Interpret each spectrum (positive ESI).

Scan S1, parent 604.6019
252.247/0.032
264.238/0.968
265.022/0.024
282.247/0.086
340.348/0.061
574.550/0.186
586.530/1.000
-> Composition C40H78NO2+; not identified further. A better scan would help confirm this. Much of the strong signal is not assigned to this ion. Retention 1467 s.

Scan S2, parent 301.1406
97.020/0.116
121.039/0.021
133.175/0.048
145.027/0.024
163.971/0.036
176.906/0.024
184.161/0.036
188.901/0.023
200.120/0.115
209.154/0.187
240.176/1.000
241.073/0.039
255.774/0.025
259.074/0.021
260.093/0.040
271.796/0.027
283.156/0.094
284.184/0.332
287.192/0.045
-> Composition C16H22NaO4+; not identified further. Another ion of the same compound would help confirm this. Much of the strong signal is not assigned to this ion. Retention 1470 s.

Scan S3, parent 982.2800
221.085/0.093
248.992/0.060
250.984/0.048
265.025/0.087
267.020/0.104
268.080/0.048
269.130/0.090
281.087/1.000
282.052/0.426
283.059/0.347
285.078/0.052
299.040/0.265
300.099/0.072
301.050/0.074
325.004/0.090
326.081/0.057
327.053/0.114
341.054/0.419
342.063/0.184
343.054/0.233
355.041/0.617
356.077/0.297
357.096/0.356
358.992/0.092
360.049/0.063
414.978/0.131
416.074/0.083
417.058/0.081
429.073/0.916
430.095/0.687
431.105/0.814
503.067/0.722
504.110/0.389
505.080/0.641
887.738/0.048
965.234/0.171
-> Best ion formula, uncertain: C43H52NO25+. Retention 1473 s.
Assigned peaks: 267.020 C4H11O13+; 281.087 C10H17O9+; 282.052 C16H10O5+•; 299.040 C12H11O9+; 325.004 C9H9O13+; 326.081 C21H12NO3+; 341.054 C17H11NO7+•; 356.077 C18H14NO7+; 429.073 C10H21O18+; 430.095 C14H22O15+•; 431.105 C17H21NO12+•; 503.067 C19H19O16+; 504.110 C30H18NO7+; 505.080 C29H15NO8+•

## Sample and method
Sample origin: Homo sapiens
MS platform: LTQ Velos ETD
Method: LC-MS/MS lipidomics, positive mode
Material: blood plasma
Clinical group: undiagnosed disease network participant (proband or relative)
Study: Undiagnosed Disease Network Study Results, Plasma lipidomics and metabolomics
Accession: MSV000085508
